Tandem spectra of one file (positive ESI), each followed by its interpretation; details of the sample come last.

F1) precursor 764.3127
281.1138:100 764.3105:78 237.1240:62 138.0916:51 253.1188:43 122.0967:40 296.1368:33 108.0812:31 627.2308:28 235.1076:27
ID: Small ions: 138.0916 C8H12NO+, 122.0967 C8H12N+, 108.0812 C7H10N+. Collision energy 27.5.

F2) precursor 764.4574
91.0549:100[C7H7+] 263.1280:55[C15H19O4+] 129.0700:53[C10H9+] 105.0703:49[C8H9+] 67.0548:46[C5H7+] 117.0701:43[C9H9+] 93.0703:42[C7H9+] 119.0863:31[C9H11+] 81.0703:31[C6H9+] 79.0548:29[C6H7+]
ID: Ion formula probably C41H66NO12+. Collision energy 27.5.

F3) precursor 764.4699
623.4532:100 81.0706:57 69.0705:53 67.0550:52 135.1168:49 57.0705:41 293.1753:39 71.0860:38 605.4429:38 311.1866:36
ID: Precursor loses C2H8NO4P to 623.4532. Small ions: 135.1168 C10H15+, 81.0706 C6H9+, 71.0860 C5H11+, 69.0705 C5H9+, 57.0705 C4H9+. Collision energy 27.5.

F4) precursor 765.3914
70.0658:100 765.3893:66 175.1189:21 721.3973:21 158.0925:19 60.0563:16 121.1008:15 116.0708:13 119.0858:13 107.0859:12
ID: Small ions: 158.0925 C6H12N3O2+, 119.0858 C9H11+, 116.0708 C5H10NO2+, 107.0859 C8H11+, 70.0658 C4H8N+. Commonly read as 70.0658 (proline immonium), though other structures fit. Collision energy 27.5.

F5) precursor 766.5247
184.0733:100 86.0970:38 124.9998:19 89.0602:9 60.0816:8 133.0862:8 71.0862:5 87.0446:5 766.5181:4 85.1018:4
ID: Small ions: 133.0862 C6H13O3+, 89.0602 C4H9O2+, 86.0970 C5H12N+. Collision energy 27.5.

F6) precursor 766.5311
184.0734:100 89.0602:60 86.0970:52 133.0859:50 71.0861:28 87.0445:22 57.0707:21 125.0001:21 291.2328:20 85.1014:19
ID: Small ions: 133.0859 C6H13O3+, 89.0602 C4H9O2+, 87.0445 C4H7O2+, 86.0970 C5H12N+, 85.1014 C6H13+, 71.0861 C5H11+. Commonly read as 133.0859 (polyethylene glycol unit), 89.0602 (polyethylene glycol unit), though other structures fit. Collision energy 27.5.

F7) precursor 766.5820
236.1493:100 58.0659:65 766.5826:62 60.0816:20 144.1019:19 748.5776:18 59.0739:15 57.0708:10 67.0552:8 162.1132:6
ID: Small ions: 162.1132 C7H16NO3+, 144.1019 C7H14NO2+. Collision energy 27.5.

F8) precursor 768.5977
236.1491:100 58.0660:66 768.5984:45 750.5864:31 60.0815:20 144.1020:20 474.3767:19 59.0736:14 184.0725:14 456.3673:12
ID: Small ions: 144.1020 C7H14NO2+. Collision energy 27.5.

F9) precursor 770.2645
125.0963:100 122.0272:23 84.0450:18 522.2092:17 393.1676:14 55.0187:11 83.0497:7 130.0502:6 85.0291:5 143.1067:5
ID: Small ions: 143.1067 C8H15O2+, 130.0502 C5H8NO3+, 125.0963 C8H13O+, 85.0291 C4H5O2+, 84.0450 C4H6NO+, 83.0497 C5H7O+. Commonly read as 84.0450 (glutamate or glutamine fragment), though other structures fit. Collision energy 27.5.

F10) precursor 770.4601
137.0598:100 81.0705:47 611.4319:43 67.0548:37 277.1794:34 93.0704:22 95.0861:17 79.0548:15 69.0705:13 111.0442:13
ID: Small ions: 111.0442 C6H7O2+, 95.0861 C7H11+, 93.0704 C7H9+, 81.0705 C6H9+, 79.0548 C6H7+, 69.0705 C5H9+, 67.0548 C5H7+. Collision energy 27.5.

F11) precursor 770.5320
184.0732:100[C5H15NO4P+] 86.0969:47[C5H12N+] 124.9999:24[C2H6O4P+] 60.0815:10[C3H10N+] 770.5213:6 71.0733:5 104.1073:4
ID: A weak lead: PC 34:4;O, C42H76NO9P, [M+H]+. Collision energy 27.5.

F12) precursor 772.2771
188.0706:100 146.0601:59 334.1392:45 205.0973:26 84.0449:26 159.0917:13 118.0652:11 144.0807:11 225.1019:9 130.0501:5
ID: Small ions: 159.0917 C10H11N2+, 144.0807 C10H10N+, 118.0652 C8H8N+, 84.0449 C4H6NO+. Commonly read as 84.0449 (glutamate or glutamine fragment), though other structures fit. Collision energy 27.5.

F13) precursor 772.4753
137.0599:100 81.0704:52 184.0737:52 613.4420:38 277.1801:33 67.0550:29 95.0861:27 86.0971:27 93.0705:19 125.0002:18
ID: Small ions: 95.0861 C7H11+, 93.0705 C7H9+, 86.0971 C5H12N+, 81.0704 C6H9+. Collision energy 27.5.

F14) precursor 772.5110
184.0733:100[C5H15NO4P+] 86.0970:44[C5H12N+] 124.9999:24[C2H6O4P+] 60.0815:10[C3H10N+] 71.0736:5 772.5154:5[C41H75NO10P+ precursor] 104.1073:4[C5H14NO+] 98.9847:4
ID: Ion formula probably C41H75NO10P+. Class: Glycerophospholipids. Collision energy 27.5.

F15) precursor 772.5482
184.0733:100[C5H15NO4P+] 86.0969:40[C5H12N+] 124.9999:24[C2H6O4P+] 60.0816:8[C3H10N+] 71.0735:5 98.9847:4[H4O4P+]
ID: Probably PC 34:3;O, C42H78NO9P, as [M+H]+. Collision energy 27.5.

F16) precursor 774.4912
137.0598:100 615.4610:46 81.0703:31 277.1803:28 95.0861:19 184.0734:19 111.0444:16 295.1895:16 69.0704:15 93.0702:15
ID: Small ions: 111.0444 C6H7O2+, 95.0861 C7H11+, 93.0702 C7H9+, 81.0703 C6H9+, 69.0704 C5H9+. Collision energy 27.5.

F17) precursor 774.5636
184.0732:100[C5H15NO4P+] 86.0970:40[C5H12N+] 124.9999:21[C2H6O4P+] 60.0815:9[C3H10N+] 756.5568:5[C42H79NO8P+ (H2O lost)] 71.0735:5 98.9845:4
ID: Ion C42H81NO9P+, likely [M+H]+ of C42H80NO9P; structure open. Collision energy 27.5.

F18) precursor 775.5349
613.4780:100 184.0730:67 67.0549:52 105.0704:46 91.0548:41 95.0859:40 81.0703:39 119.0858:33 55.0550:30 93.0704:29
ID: Small ions: 119.0858 C9H11+, 105.0704 C8H9+, 95.0859 C7H11+, 93.0704 C7H9+, 91.0548 C7H7+, 81.0703 C6H9+, 67.0549 C5H7+. Commonly read as 91.0548 (benzyl or tropylium), though other structures fit. Collision energy 27.5.

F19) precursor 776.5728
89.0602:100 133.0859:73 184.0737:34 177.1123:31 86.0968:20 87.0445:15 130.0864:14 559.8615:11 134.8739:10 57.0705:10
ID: Small ions: 133.0859 C6H13O3+, 130.0864 C6H12NO2+, 89.0602 C4H9O2+, 87.0445 C4H7O2+, 86.0968 C5H12N+, 57.0705 C4H9+. Commonly read as 133.0859 (polyethylene glycol unit), 89.0602 (polyethylene glycol unit), though other structures fit. Collision energy 27.5.

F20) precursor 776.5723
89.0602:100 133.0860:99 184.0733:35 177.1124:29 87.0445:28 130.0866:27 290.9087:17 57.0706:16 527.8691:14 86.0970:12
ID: Small ions: 133.0860 C6H13O3+, 130.0866 C6H12NO2+, 89.0602 C4H9O2+, 87.0445 C4H7O2+, 86.0970 C5H12N+. Commonly read as 133.0860 (polyethylene glycol unit), 89.0602 (polyethylene glycol unit), though other structures fit. Collision energy 27.5.

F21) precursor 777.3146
84.0449:100[C4H6NO+] 86.0970:82[C5H12N+] 130.0501:52[C5H8NO3+] 132.1021:32[C6H14NO2+] 168.0658:32[C8H10NO3+] 102.0554:26[C4H8NO2+] 241.0814:21[C8H11N5O4+•] 195.0761:20[C9H11N2O3+] 122.0603:19[C7H8NO+] 648.2737:18[C26H42N5O14+]
ID: Ion formula probably C31H49N6O17+. Collision energy 27.5.
Candidates for C31H48N6O17 [M+H]+, with the chance of each: CC(C)CC(N)C(=O)NC(CCC(=O)O)C(=O)NC(CCC(=O)O)C(=O)NC(CCC(=O)O)C(=O)NC(CCC(=O)O)C(=O)NC(CCC(=O)O)C(=O)O, p=20%; CC(C)CC(NC(=O)C(CCC(=O)O)NC(=O)C(CCC(=O)O)NC(=O)C(CCC(=O)O)NC(=O)C(N)CCC(=O)O)C(=O)NC(CCC(=O)O)C(=O)O, p=13%; other, p=67%

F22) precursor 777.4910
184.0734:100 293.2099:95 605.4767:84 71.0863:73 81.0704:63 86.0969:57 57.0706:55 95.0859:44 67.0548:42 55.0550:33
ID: Small ions: 95.0859 C7H11+, 86.0969 C5H12N+, 81.0704 C6H9+, 67.0548 C5H7+. Collision energy 27.5.

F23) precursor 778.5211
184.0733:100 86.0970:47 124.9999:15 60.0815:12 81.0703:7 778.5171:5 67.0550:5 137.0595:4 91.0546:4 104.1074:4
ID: Small ions: 86.0970 C5H12N+, 81.0703 C6H9+. Collision energy 27.5.

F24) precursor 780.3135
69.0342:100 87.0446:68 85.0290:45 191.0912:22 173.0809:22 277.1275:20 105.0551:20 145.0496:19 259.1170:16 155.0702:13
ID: Small ions: 155.0702 C8H11O3+, 145.0496 C6H9O4+, 105.0551 C4H9O3+, 87.0446 C4H7O2+, 85.0290 C4H5O2+. Collision energy 27.5.

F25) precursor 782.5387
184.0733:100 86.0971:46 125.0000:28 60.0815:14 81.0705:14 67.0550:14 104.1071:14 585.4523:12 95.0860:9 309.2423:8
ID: Small ions: 104.1071 C5H14NO+, 95.0860 C7H11+, 86.0971 C5H12N+, 81.0705 C6H9+. Collision energy 27.5.

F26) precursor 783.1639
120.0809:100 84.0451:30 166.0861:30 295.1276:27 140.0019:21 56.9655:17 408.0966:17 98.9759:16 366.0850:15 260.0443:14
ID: Small ions: 120.0809 C8H10N+, 84.0451 C4H6NO+. Commonly read as 120.0809 (phenylalanine immonium), 84.0451 (glutamate or glutamine fragment), though other structures fit. Collision energy 27.5.

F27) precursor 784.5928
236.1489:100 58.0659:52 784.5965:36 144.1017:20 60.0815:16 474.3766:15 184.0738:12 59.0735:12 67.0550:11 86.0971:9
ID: Small ions: 144.1017 C7H14NO2+, 86.0971 C5H12N+. Collision energy 27.5.

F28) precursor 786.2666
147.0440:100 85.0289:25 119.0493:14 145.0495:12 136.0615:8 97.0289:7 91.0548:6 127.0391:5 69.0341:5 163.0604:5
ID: Small ions: 136.0615 C5H6N5+, 127.0391 C6H7O3+, 97.0289 C5H5O2+, 91.0548 C7H7+, 85.0289 C4H5O2+. Collision energy 27.5.

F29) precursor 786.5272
184.0733:100[C5H15NO4P+] 86.0970:48[C5H12N+] 124.9999:23[C2H6O4P+] 60.0815:11[C3H10N+] 236.1488:8[C10H22NO5+] 71.0736:6 786.5230:5[C42H77NO10P+ precursor] 104.1074:5[C5H14NO+] 58.0659:4[C3H8N+]
ID: Probably PC 34:4;O2, C42H76NO10P, as [M+H]+. Collision energy 27.5.

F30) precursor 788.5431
184.0733:100[C5H15NO4P+] 86.0970:48[C5H12N+] 125.0000:23[C2H6O4P+] 60.0816:11[C3H10N+] 788.5397:6[C42H79NO10P+ precursor] 71.0736:5 98.9845:5[H4O4P+] 104.1075:4
ID: Probably PS 36:2, C42H78NO10P, as [M+H]+. Collision energy 27.5.

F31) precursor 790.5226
184.0733:100[C5H15NO4P+] 86.0970:47[C5H12N+] 124.9999:25[C2H6O4P+] 60.0815:8[C3H10N+] 790.5176:6[C41H77NO11P+ precursor] 71.0735:4 104.1073:4 98.9844:4
ID: Ion formula probably C41H77NO11P+. Collision energy 27.5.
Candidates for C41H77NO11P [M+H]+, with the chance of each: CCCCCCCCCCCCCCC(=O)OCC(COP(=O)(O)OCC[N+](C)(C)C)OC(=O)CC=CCC1C(O)CC(O)C1C=CC(O)CCCCC, p=10%; CCCCCCCCCCCCCCC(=O)OC(COC(=O)CC=CCC1C(O)CC(O)C1C=CC(O)CCCCC)COP(=O)(O)OCC[N+](C)(C)C, p=8%; CCCCCCCCCCCCCCCC(=O)OCC(COP(=O)(O)OCC[N+](C)(C)C)OC(=O)CCCCCCCC(C=CC=O)OC1CCCCO1, p=5%; other, p=77%

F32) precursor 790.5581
184.0733:100[C5H15NO4P+] 86.0970:47[C5H12N+] 125.0000:25[C2H6O4P+] 60.0816:9[C3H10N+] 71.0735:5 98.9847:4[H4O4P+] 104.1072:4[C5H14NO+]
ID: A weak lead: PC 34:2;O2, C42H80NO10P, [M+H]+. Collision energy 27.5.

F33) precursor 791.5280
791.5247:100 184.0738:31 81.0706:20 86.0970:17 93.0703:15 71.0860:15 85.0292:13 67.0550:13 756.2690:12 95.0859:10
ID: Small ions: 95.0859 C7H11+, 93.0703 C7H9+, 86.0970 C5H12N+, 81.0706 C6H9+, 71.0860 C5H11+. Collision energy 27.5.

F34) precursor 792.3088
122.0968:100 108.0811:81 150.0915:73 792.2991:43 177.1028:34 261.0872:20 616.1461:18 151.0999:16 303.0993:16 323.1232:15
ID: Small ions: 150.0915 C9H12NO+, 122.0968 C8H12N+, 108.0811 C7H10N+. Collision energy 27.5.

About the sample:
Study organism: Physcomitrium patens
Mass spectrometer: Q Exactive
Title: Reference metabolome of Physcomitrium patens, several tissues, redundant spectra removed
